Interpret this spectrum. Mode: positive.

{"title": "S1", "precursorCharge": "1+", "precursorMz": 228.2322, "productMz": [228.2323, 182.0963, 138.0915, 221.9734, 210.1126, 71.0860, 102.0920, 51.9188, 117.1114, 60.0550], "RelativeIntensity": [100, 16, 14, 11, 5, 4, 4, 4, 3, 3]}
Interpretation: Best ion formula, uncertain: C14H30NO+. A better scan would help confirm this. RT = 52 s

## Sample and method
Organisms in the study include: Botrytis cinerea, Bacillus subtilis
MS platform: Q Exactive HF
Sample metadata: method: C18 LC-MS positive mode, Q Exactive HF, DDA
Study: Botrytis-Bacillus - Interaction
